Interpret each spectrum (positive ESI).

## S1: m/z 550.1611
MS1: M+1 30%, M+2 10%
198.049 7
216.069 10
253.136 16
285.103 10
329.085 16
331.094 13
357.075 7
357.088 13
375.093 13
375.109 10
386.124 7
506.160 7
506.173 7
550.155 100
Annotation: Mass differences fit CO2 to 506.173. It comes off at 245 s.

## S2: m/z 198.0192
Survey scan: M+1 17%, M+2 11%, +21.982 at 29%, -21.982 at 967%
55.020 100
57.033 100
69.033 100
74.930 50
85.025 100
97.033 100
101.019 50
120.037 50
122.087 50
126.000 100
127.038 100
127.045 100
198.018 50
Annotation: Tentative composition C6H9NNaO3S+. This ion alone may not settle the call. It comes off at 245 s.
Annotated peaks: 198.018 precursor; 127.038 C6H7O3+; 85.025 C2H6NaO2+; 69.033 C4H5O+; 57.033 C3H5O+

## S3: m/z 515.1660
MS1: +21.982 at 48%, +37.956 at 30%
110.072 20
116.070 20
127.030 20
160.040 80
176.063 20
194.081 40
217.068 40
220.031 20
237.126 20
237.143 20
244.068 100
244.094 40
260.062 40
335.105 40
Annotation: Mass differences fit C6H12O6 to 335.105. By mass alone: 116.070 C5H10NO2+. It comes off at 248 s.

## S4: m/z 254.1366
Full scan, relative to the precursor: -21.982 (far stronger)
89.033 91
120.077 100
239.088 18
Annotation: The ion is C11H21NNaO4+. This ion alone may not settle the call. Some main peaks are unassigned, so the spectrum may be mixed. It comes off at 248 s.

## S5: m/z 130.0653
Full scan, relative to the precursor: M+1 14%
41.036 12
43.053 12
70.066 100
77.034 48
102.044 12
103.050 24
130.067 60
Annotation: By mass alone: 43.053 C3H7+. It comes off at 249 s.

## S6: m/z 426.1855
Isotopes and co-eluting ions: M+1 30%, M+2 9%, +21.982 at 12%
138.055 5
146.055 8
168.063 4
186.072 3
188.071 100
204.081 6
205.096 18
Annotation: Formula candidates: C19H28N3O8+ (score 0.18, explains 92%). It comes off at 250 s.

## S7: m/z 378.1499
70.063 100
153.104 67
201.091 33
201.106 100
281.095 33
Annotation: [M+H]+ of C15H27N3O4S2; a weak lead is Pro-Met-Met, CSCCC(NC(=O)C(CCSC)NC(=O)C1CCCN1)C(=O)O or something close to it. It comes off at 250 s.
Candidates for C15H27N3O4S2 [M+H]+, with the chance of each: Pro-Met-Met, CSCCC(NC(=O)C(CCSC)NC(=O)C1CCCN1)C(=O)O, p=0.55; Met-Pro-Met, CSCCC(N)C(=O)N1CCCC1C(=O)NC(CCSC)C(=O)O, p=0.12; none of these, p=0.33
Annotated peaks: 281.095 C13H17N2O3S+; 201.106 C9H17N2OS+; 201.091 C13H13O2+; 70.063 C4H8N+

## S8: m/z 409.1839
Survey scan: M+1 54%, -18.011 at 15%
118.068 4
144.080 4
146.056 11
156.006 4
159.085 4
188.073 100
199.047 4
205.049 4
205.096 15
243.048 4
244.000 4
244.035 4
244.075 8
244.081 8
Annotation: The ion is C22H25N4O4+. Some main peaks are unassigned, so the spectrum may be mixed. It comes off at 250 s.

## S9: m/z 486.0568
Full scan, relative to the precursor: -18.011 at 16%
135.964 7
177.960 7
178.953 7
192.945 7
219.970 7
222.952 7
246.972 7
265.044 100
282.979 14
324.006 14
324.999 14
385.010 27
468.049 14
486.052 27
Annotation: Mass differences fit H2O to 468.049, C6H10O5 to 324.006, C8H13NO5 to 282.979. Formula candidates: C14H21N3O12PS+ (score 0.43, explains 100%). It comes off at 250 s.

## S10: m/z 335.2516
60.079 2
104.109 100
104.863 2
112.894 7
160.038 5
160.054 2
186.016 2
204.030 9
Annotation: Tentative composition C19H36NaO3+. This ion alone may not settle the call. Some main peaks are unassigned, so the spectrum may be mixed. It comes off at 251 s.

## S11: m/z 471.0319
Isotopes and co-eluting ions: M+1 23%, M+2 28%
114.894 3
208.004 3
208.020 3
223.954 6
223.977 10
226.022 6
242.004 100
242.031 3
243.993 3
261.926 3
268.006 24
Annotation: Formula candidates: C12H17N4O12P2+ (score 0.24, explains 95%). It comes off at 253 s.

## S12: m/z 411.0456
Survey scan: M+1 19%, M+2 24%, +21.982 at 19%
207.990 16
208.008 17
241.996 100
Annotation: Formula candidates: C16H15N2O9S+ (score 0.09, explains 83%). It comes off at 254 s.

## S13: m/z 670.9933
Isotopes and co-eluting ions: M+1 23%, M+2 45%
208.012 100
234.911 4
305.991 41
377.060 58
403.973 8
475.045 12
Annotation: Formula candidates: C24H16O21P+ (score 0.25, explains 96%). It comes off at 257 s.

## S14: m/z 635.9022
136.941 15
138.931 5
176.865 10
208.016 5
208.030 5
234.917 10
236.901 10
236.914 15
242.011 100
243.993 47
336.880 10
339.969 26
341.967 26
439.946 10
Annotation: Reads as inorganic or metal-containing ion. It comes off at 260 s.

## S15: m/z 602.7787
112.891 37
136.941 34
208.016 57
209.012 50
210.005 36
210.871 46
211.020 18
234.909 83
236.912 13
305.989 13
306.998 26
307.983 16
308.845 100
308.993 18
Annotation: Reads as inorganic or metal-containing ion. It comes off at 262 s.

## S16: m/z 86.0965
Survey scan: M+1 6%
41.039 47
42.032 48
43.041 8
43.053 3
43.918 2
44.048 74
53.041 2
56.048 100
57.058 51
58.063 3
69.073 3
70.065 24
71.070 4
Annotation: Ion C5H12N+, likely [M+H]+ of C5H11N; structure open. Some main peaks are unassigned, so the spectrum may be mixed. It comes off at 266 s.

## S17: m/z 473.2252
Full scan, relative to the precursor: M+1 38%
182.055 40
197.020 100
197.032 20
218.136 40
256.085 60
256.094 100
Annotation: Tentative composition C20H38KN2O8+. This ion alone may not settle the call. It comes off at 271 s.
Annotated peaks: 256.094 C10H19KNO4+; 197.032 C6H10KN2O3+

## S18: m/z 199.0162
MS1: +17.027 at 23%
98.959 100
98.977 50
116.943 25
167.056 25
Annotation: Reads as inorganic or metal-containing ion. It comes off at 272 s.

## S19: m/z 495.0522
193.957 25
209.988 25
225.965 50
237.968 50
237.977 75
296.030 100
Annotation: Reads as inorganic or metal-containing ion. It comes off at 273 s.

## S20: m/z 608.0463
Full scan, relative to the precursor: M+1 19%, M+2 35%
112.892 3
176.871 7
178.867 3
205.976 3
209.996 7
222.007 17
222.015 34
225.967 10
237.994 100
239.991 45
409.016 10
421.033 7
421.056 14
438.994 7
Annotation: Reads as inorganic or metal-containing ion. A better scan would help confirm this. It comes off at 285 s.

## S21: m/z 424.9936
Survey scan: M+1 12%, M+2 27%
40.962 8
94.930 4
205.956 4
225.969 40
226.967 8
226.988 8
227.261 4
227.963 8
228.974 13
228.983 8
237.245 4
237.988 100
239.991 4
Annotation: Reads as inorganic or metal-containing ion. It comes off at 286 s.

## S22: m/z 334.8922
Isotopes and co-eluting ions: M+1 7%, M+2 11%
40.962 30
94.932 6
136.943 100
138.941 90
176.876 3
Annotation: Reads as inorganic or metal-containing ion. It comes off at 294 s.

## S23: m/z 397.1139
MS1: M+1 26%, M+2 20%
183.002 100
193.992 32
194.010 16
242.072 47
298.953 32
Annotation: Formula candidates: C20H21N4OS2+ (score 0.21, explains 82%). It comes off at 296 s.

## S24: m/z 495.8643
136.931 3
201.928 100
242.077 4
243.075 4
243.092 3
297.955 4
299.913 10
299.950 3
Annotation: Reads as inorganic or metal-containing ion. It comes off at 296 s.

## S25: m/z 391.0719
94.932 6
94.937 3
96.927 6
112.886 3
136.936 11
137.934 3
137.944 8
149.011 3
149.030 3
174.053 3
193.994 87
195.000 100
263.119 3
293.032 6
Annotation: [M+K]+ of C16H20N2O5S; best candidate, uncertain: Benzylpenicilloic acid, CC1(C)SC(C(NC(=O)Cc2ccccc2)C(=O)O)NC1C(=O)O. This ion alone may not settle the call. The spectrum may be mixed. It comes off at 297 s.
Annotated peaks: 293.032 C14H10KN2O3+

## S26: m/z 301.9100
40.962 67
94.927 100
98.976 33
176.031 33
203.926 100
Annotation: Reads as inorganic or metal-containing ion. It comes off at 298 s.

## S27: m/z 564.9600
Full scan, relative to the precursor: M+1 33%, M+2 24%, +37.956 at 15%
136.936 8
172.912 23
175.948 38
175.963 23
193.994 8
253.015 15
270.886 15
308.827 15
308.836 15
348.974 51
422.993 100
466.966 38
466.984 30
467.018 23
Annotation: Reads as inorganic or metal-containing ion. It comes off at 298 s.

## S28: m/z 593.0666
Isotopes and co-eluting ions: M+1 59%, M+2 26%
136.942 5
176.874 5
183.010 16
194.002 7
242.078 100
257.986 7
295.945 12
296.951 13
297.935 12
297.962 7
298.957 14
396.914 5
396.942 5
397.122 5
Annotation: Reads as inorganic or metal-containing ion. It comes off at 298 s.

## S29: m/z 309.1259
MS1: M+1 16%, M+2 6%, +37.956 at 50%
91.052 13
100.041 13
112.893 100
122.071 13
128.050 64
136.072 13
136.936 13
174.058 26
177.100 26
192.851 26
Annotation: Tentative composition C15H21N2O3S+. Some main peaks are unassigned, so the spectrum may be mixed. It comes off at 298 s.

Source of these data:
Source: Homo sapiens
Instrument: ABI Sciex 6600 TripleTOF
Study design: Untargeted metabolomics of wild-type and circLARP2-deficient (CRISPR knockout) PLC hepatocellular carcinoma cells. The study asks how loss of this circular RNA changes cellular metabolism and lipid content.
Strain: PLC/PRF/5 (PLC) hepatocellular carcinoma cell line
Material: Cultured cells
Genotype: circLARP2 knockout
This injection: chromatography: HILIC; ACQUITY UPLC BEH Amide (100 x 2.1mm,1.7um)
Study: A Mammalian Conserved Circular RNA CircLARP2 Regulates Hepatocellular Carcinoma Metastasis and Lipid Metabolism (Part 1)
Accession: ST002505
